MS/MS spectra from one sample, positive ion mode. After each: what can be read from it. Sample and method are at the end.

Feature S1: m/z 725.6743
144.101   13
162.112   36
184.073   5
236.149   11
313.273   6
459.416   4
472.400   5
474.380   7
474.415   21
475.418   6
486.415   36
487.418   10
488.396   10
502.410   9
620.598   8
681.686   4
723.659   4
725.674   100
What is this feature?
Neutral losses: CO2 to 681.686. Ranked ion formulas (unconfirmed): C44H89N2O5+ 0.28. tR 24.7 min.

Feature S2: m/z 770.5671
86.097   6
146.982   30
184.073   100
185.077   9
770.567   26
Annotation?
C43H81NO8P+; most likely C43H80NO8P as [M+H]+. No structure assigned. This scan alone may not settle the call. Estimated probability 0.75. tR 25.0 min.

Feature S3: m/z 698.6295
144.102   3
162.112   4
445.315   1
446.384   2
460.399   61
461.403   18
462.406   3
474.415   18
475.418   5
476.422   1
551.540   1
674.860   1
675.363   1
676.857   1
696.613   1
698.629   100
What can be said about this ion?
Fragments: 474.415 C27H56NO5+, 460.399 C26H54NO5+, 162.112 C7H16NO3+, 144.102 C7H14NO2+. Tentative composition C42H84NO6+. tR 24.6 min.

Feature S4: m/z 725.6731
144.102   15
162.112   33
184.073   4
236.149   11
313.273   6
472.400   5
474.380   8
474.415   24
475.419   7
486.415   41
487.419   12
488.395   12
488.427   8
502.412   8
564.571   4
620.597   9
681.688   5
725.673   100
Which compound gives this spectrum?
Ranked ion formulas (unconfirmed): C44H89N2O5+ 0.09. tR 24.8 min.

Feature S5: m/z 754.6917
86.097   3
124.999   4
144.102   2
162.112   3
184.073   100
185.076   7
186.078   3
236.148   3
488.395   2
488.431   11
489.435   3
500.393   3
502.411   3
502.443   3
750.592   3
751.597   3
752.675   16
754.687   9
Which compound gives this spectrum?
Ranked ion formulas (unconfirmed): C46H92NO6+ 0.83. The first would be C46H88O6 as [M+NH4]+. tR 24.8 min.

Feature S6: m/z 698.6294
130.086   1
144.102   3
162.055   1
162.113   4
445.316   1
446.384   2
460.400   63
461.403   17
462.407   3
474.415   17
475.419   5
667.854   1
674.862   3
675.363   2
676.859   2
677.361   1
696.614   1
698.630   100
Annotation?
Assigned ions: 474.415 C27H56NO5+, 460.400 C26H54NO5+, 162.113 C7H16NO3+. Tentative composition C42H84NO6+. tR 24.5 min.

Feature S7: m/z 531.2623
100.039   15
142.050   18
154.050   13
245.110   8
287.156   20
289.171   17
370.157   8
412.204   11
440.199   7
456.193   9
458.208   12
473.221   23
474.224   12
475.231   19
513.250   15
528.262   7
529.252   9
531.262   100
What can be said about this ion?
Neutral losses: H2O to 513.250, C3H9NO2 to 440.199. Low-mass fragments fit 100.039 C4H6NO2+. tR 24.6 min.

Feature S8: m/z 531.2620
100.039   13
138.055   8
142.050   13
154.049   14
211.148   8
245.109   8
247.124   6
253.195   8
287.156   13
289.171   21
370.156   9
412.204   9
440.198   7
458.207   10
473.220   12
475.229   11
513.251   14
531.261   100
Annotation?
Neutral losses: H2O to 513.251, C3H9NO2 to 440.198. Low-mass fragments fit 100.039 C4H6NO2+. tR 24.6 min.

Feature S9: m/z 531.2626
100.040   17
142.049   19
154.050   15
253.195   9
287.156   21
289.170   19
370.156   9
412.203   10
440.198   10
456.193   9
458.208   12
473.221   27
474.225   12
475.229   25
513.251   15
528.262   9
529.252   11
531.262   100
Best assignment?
Neutral losses: H2O to 513.251, C3H9NO2 to 440.198. Low-mass fragments fit 100.040 C4H6NO2+. tR 24.6 min.

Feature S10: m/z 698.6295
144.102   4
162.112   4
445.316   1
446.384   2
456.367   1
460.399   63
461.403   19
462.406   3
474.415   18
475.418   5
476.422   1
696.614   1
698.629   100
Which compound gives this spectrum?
Fragments: 474.415 C27H56NO5+, 460.399 C26H54NO5+, 162.112 C7H16NO3+, 144.102 C7H14NO2+. Tentative composition C42H84NO6+. tR 24.6 min.

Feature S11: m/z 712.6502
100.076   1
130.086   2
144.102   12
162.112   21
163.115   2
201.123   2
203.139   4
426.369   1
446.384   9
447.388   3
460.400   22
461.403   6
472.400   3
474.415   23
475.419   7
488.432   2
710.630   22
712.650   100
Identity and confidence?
Ranked ion formulas (unconfirmed): C43H86NO6+ 0.14. tR 24.9 min.

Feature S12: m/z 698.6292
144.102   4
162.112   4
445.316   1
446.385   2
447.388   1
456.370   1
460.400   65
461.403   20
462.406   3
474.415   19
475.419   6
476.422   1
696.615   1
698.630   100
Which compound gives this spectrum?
Main product ions: 474.415 C27H56NO5+, 460.400 C26H54NO5+, 144.102 C7H14NO2+. Tentative composition C42H84NO6+. tR 24.6 min.

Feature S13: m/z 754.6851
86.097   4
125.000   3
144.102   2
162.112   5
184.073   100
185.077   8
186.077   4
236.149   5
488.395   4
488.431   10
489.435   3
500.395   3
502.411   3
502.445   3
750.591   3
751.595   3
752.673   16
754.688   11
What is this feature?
Ranked ion formulas (unconfirmed): C46H92NO6+ 0.15. tR 24.9 min.

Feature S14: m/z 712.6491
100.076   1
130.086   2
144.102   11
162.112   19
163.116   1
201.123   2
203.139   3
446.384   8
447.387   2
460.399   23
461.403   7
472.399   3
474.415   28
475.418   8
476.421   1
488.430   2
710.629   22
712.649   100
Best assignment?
Ranked ion formulas (unconfirmed): C43H86NO6+ 0.19. tR 25.0 min.

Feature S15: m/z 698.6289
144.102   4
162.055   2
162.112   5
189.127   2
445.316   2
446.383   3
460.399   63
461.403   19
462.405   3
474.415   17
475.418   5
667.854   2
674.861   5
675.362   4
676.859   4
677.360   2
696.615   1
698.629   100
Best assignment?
Peaks explained: 474.415 C27H56NO5+, 460.399 C26H54NO5+, 162.112 C7H16NO3+. Tentative composition C42H84NO6+. tR 24.5 min.

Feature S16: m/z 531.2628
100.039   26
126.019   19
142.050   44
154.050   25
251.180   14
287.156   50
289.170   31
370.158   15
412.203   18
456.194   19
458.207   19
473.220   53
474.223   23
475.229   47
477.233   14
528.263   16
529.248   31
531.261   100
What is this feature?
Low-mass fragments fit 126.019 C5H4NO3+, 100.039 C4H6NO2+. tR 24.5 min.

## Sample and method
Organism: Corallistidae (sponge)
Study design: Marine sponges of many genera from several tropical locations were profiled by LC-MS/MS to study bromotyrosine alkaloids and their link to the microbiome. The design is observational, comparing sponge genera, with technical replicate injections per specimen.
Extract: dichloromethane-methanol (1:1)
Setting: Solomon Islands
Method: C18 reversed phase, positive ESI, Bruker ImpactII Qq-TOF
Material: frozen sponge tissue
Title: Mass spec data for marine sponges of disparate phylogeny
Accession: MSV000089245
